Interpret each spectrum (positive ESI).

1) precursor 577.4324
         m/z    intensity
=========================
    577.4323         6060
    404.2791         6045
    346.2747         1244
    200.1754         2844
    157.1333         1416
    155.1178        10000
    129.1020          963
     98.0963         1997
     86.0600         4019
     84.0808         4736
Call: Likely formula C32H56N4O5 ([M+H]+, ion C32H57N4O5+). Confidence 0.72. It comes off at 175 s.
Fragment ions: m/z 577.4323 C32H57N4O5+ precursor; m/z 404.2791 C24H38NO4+; m/z 346.2747 C22H36NO2+; m/z 200.1754 C10H22N3O+; m/z 157.1333 C8H17N2O+; m/z 155.1178 C8H15N2O+; m/z 129.1020 C6H13N2O+; m/z 98.0963 C6H12N+; m/z 86.0600 C4H8NO+; m/z 84.0808 C5H10N+

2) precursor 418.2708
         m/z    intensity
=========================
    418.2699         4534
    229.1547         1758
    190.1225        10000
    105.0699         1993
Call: Best ion formula, uncertain: C23H36N3O4+. Confidence 0.53. It comes off at 176 s.
Fragment ions: m/z 418.2699 C23H36N3O4+ precursor; m/z 229.1547 C11H21N2O3+; m/z 190.1225 C12H16NO+; m/z 105.0699 C8H9+

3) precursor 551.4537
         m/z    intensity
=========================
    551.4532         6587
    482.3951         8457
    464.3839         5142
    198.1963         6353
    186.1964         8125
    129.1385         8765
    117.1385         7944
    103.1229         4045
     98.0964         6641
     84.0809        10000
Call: Tentative formulas, best first: C31H59N4O4+ (97% of fragment height). Top candidate: [M+H]+ of C31H58N4O4. Under C31H59N4O4+: fragments: 482.3951 C27H52N3O4+, 464.3839 C27H50N3O3+, 198.1963 C11H24N3+, 186.1964 C10H24N3+, 129.1385 C7H17N2+, 117.1385 C6H17N2+, 103.1229 C5H15N2+, 98.0964 C6H12N+, 84.0809 C5H10N+. It comes off at 176 s.

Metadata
Species: Tunicata
MS platform: Q Exactive
Preparation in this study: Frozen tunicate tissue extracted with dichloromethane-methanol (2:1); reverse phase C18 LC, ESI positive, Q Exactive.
Study design: Didemnid tunicates were collected around Algoa Bay, extracted for untargeted LC-MS/MS. The data were used for feature-based molecular networking and GNPS ion identity networking to explore natural products across tunicate species and sites.
This injection: method: C18 reverse phase, ESI positive, Q Exactive; material: tunicate tissue; extract: dichloromethane-methanol (2:1)
Title: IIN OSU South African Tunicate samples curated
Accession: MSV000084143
